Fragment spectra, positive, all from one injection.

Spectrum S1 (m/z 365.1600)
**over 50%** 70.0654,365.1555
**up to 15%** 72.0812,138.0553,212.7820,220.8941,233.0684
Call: Small ions: 138.0553 C7H8NO2+, 72.0812 C4H10N+, 70.0654 C4H8N+. Ranked ion formulas (unconfirmed): C16H27N2NaO4P+ (77% of fragment height). Observed at 2.3 min.

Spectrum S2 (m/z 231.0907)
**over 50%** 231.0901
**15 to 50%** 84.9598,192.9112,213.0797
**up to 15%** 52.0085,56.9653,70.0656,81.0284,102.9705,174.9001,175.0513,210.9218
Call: Losses from the precursor: H2O to 213.0797. Small ions: 70.0656 C4H8N+. Observed at 3.3 min.

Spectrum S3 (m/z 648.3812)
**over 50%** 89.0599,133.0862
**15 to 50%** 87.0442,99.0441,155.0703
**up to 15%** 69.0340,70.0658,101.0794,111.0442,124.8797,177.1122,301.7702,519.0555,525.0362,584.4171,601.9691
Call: C28H58NO15+; most likely C28H54O15 as [M+NH4]+. No structure assigned. Observed at 3.0 min.
Annotated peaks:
- 177.1122 C8H17O4+
- 155.0703 C8H11O3+
- 133.0862 C6H13O3+
- 111.0442 C6H7O2+
- 99.0441 C5H7O2+
- 89.0599 C4H9O2+
- 87.0442 C4H7O2+
- 69.0340 C4H5O+
Ranked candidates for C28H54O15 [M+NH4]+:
- O=C(O)CCCCC(=O)OCCOCCOCCOCCOCCOCCOCCOCCOCCOCCOCCO 0.20
- OCCOCCOCCOCCOCCOCCOC1COC2C(OCCOCCOCCOCCOCCO)COC12 (in silico) 0.05
- not listed 0.75

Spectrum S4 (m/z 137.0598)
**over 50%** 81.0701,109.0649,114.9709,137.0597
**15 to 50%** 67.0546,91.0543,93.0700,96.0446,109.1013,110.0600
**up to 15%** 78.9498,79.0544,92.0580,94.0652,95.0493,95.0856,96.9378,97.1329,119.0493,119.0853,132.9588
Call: The ion is C8H9O2+. Observed at 0.1 min.
Annotated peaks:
- 137.0597 C8H9O2+ precursor
- 119.0493 C8H7O+ (loss of H2O)
- 109.0649 C7H9O+ (loss of CO)
- 95.0493 C6H7O+ (loss of C2H2O)
- 93.0700 C7H9+ (loss of CO2)
- 91.0543 C7H7+ (loss of CH2O2)
- 81.0701 C6H9+ (loss of C2O2)
- 79.0544 C6H7+ (loss of C2H2O2)
- 67.0546 C5H7+ (loss of C3H2O2)

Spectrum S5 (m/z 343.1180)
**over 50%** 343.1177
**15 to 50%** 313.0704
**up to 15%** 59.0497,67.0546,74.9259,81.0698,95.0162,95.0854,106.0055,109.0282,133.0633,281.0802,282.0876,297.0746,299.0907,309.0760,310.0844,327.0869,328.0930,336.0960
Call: C19H19O6+; most likely C19H18O6 as [M+H]+. No structure assigned. Likely class: Flavonoids. Observed at 5.1 min.
Annotated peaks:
- 343.1177 C19H19O6+ precursor
- 327.0869 C18H15O6+ (loss of CH4)
- 313.0704 C17H13O6+ (loss of C2H6)
- 310.0844 C18H14O5+•
- 309.0760 C18H13O5+ (loss of CH6O)
- 299.0907 C17H15O5+ (loss of C2H4O)
- 281.0802 C17H13O4+ (loss of C2H6O2)
- 109.0282 C6H5O2+
- 95.0854 C7H11+
- 81.0698 C6H9+
- 67.0546 C5H7+
- 59.0497 C3H7O+
Ranked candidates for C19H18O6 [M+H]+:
- zapotin, COc1cccc(OC)c1-c1cc(=O)c2c(OC)c(OC)ccc2o1 0.11
- not listed 0.89

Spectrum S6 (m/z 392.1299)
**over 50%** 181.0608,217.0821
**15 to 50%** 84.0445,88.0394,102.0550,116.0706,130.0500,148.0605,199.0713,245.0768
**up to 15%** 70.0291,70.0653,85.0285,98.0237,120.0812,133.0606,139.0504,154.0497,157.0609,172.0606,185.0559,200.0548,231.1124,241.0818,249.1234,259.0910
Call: [M+H]+ of C14H21N3O10; a weak lead is Asp-Glu-Glu, NC(CC(=O)O)C(=O)NC(CCC(=O)O)C(=O)NC(CCC(=O)O)C(=O)O or something close to it. Observed at 2.7 min.
Annotated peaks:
- 249.1234 C13H17N2O3+
- 245.0768 C9H13N2O6+
- 241.0818 C10H13N2O5+
- 231.1124 C13H15N2O2+
- 217.0821 C8H13N2O5+
- 199.0713 C8H11N2O4+
- 185.0559 C7H9N2O4+
- 181.0608 C8H9N2O3+
- 172.0606 C7H10NO4+
- 157.0609 C6H9N2O3+
- 154.0497 C7H8NO3+
- 148.0605 C5H10NO4+
- 133.0606 C4H9N2O3+
- 130.0500 C5H8NO3+
- 120.0812 C8H10N+
- 116.0706 C5H10NO2+
- 102.0550 C4H8NO2+
- 98.0237 C4H4NO2+
- 88.0394 C3H6NO2+
- 85.0285 C4H5O2+
- 84.0445 C4H6NO+
- 70.0653 C4H8N+
- 70.0291 C3H4NO+
Ranked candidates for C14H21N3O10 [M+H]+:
- Asp-Glu-Glu, NC(CC(=O)O)C(=O)NC(CCC(=O)O)C(=O)NC(CCC(=O)O)C(=O)O 0.29
- not listed 0.71

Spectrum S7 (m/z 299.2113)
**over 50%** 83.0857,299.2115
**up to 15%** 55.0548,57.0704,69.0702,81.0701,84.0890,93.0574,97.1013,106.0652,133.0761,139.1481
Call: Likely CC1CCC(C(C)C)C(C(=O)Nc2ccc(CC#N)cc2)C1 (C19H26N2O, [M+H]+). Likely class: Benzene and substituted derivatives. Observed at 6.1 min.
Annotated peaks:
- 299.2115 C19H27N2O+ precursor
- 139.1481 C10H19+ from *C1CC(C)CCC1C(C)C
- 133.0761 C8H9N2+ from *Nc1ccc(CC#N)cc1
- 106.0652 C7H8N+
- 97.1013 C7H13+
- 83.0857 C6H11+
- 81.0701 C6H9+
- 69.0702 C5H9+
- 57.0704 C4H9+
- 55.0548 C4H7+
Ranked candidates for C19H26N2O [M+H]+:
- CC1CCC(C(C)C)C(C(=O)Nc2ccc(CC#N)cc2)C1 0.72
- not listed 0.28

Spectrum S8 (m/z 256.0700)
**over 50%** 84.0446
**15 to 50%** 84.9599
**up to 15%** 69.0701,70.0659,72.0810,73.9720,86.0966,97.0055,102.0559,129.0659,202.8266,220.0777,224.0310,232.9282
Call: Small ions: 129.0659 C5H9N2O2+, 84.0446 C4H6NO+, 72.0810 C4H10N+, 69.0701 C5H9+. Observed at 1.6 min.

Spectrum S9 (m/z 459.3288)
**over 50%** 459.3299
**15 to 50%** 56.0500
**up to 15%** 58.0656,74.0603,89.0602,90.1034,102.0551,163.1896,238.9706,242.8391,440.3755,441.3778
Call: The ion is C23H48NaO7+. This ion alone may not settle the call. Observed at 6.7 min.

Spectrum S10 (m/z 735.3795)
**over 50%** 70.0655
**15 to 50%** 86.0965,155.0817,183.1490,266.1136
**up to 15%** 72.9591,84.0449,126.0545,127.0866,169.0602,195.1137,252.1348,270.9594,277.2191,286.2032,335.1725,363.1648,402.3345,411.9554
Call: Small ions: 155.0817 C7H11N2O2+, 127.0866 C6H11N2O+, 86.0965 C5H12N+, 84.0449 C4H6NO+, 70.0655 C4H8N+. Observed at 2.1 min.

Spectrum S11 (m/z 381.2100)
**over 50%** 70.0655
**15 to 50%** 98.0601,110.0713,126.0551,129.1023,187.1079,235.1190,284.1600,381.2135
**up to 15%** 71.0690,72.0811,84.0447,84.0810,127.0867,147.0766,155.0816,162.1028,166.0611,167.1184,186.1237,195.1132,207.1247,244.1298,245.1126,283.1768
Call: Tentative composition C16H30N4NaO5+. This ion alone may not settle the call. Observed at 0.5 min.
Annotated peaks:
- 381.2135 C16H30N4NaO5+ precursor
- 284.1600 C13H22N3O4+ (loss of C3H8NNaO)
- 283.1768 C13H23N4O3+ (loss of C3H7NaO2)
- 244.1298 C10H18N3O4+
- 207.1247 C10H15N4O+
- 195.1132 C10H15N2O2+
- 187.1079 C8H15N2O3+
- 186.1237 C8H16N3O2+
- 167.1184 C9H15N2O+
- 166.0611 C7H8N3O2+
- 162.1028 C9H12N3+
- 155.0816 C7H11N2O2+
- 129.1023 C6H13N2O+
- 127.0867 C6H11N2O+
- 126.0551 C6H8NO2+
- 110.0713 C5H8N3+
- 98.0601 C5H8NO+
- 84.0810 C5H10N+
- 84.0447 C4H6NO+
- 72.0811 C4H10N+
- 70.0655 C4H8N+

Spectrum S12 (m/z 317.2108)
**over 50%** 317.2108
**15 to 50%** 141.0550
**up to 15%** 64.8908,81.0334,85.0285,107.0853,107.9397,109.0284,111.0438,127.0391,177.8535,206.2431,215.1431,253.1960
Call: Tentative composition C20H29O3+. Observed at 5.9 min.
Annotated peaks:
- 317.2108 C20H29O3+ precursor
- 253.1960 C19H25+ (loss of CH2O2 + H2O)
- 215.1431 C15H19O+
- 141.0550 C7H9O3+
- 127.0391 C6H7O3+
- 111.0438 C6H7O2+
- 109.0284 C6H5O2+
- 107.0853 C8H11+
- 85.0285 C4H5O2+
- 81.0334 C5H5O+

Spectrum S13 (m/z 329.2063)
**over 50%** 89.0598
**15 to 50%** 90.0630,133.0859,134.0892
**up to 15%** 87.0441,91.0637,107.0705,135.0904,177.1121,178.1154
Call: Small ions: 133.0859 C6H13O3+, 89.0598 C4H9O2+. Observed at 2.3 min.

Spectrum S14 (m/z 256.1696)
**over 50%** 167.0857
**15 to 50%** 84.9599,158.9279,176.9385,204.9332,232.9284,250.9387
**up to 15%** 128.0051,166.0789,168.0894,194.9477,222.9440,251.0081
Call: The ion is C17H22NO+. Some main peaks are unassigned, so the spectrum may be mixed. Observed at 3.9 min.

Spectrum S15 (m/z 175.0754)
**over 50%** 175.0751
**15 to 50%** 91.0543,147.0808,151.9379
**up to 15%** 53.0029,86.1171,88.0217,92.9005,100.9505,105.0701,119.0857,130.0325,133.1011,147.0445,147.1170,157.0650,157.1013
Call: Tentative composition C11H11O2+. Observed at 1.6 min.

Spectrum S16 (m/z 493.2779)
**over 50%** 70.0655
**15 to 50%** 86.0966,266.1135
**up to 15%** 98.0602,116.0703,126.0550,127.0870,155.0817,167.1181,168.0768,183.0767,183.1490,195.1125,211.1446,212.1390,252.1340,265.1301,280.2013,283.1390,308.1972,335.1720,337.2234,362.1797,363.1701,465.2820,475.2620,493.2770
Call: Tentative composition C23H37N6O6+. Observed at 2.1 min.
Annotated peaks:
- 493.2770 C23H37N6O6+ precursor
- 335.1720 C16H23N4O4+
- 308.1972 C16H26N3O3+
- 280.2013 C15H26N3O2+
- 266.1135 C12H16N3O4+
- 252.1340 C12H18N3O3+
- 195.1125 C10H15N2O2+
- 183.1490 C10H19N2O+
- 168.0768 C7H10N3O2+
- 167.1181 C9H15N2O+
- 155.0817 C7H11N2O2+
- 127.0870 C6H11N2O+
- 126.0550 C6H8NO2+
- 86.0966 C5H12N+
- 70.0655 C4H8N+

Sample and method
Organism or sample type: Homo sapiens
Mass spectrometer: Q Exactive
Sample metadata: material: saliva; time: 10:00 h; extract: 80% methanol
Title: SEED - Saliva Dataset
Tags: saliva, human, SEED
Accession: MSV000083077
